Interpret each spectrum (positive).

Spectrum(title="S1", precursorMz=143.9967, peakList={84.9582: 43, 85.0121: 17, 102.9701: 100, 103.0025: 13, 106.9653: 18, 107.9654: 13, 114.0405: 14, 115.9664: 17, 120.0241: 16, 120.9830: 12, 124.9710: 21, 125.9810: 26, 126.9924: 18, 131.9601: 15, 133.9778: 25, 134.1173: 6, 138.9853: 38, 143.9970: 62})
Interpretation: Likely inorganic or metal-containing ion. A better scan would help confirm this. RT = 3.1 min

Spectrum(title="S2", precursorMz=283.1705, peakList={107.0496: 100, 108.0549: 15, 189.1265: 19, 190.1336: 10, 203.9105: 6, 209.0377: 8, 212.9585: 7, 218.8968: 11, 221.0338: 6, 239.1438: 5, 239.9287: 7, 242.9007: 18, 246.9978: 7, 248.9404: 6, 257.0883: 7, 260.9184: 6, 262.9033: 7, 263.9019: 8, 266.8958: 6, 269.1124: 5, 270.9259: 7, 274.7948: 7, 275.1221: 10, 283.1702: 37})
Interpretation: Ion formula C19H23O2+; adduct and structure open. A better scan would help confirm this. RT = 4.3 min.
Assigned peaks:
  107.0496: C7H7O+
  189.1265: C13H17O+ loss of C6H6O
  239.1438: C17H19O+ loss of C2H4O
  283.1702: precursor

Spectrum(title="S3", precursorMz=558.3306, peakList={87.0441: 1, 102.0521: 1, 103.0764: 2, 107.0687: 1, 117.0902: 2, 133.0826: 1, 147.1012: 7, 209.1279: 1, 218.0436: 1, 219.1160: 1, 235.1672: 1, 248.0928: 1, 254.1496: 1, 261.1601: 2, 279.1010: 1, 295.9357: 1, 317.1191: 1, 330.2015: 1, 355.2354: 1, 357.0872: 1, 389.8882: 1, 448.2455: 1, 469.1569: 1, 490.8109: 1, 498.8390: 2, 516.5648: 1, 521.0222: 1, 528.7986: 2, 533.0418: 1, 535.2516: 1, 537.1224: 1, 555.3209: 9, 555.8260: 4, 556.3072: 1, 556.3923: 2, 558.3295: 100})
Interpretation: Unknown. RT = 4.5 min

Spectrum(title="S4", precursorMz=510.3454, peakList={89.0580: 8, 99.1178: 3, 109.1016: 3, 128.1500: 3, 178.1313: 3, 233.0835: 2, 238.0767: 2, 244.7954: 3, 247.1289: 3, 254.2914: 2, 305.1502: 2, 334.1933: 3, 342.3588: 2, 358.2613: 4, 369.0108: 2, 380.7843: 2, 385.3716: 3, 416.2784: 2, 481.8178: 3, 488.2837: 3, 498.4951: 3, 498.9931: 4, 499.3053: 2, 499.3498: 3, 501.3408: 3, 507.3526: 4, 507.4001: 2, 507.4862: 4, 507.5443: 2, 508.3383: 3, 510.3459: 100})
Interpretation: Not annotated. RT = 8.3 min

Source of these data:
Organism: Homo sapiens
Acquired on: maXis
Preparation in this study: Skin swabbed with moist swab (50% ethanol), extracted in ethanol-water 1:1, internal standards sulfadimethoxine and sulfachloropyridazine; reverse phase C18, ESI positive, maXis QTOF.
Method: C18 reverse phase, ESI positive, maXis
Material: facial skin swab
Clinical group: healthy
Extract: ethanol-water 1:1
Study: Shiseido skin samples
MassIVE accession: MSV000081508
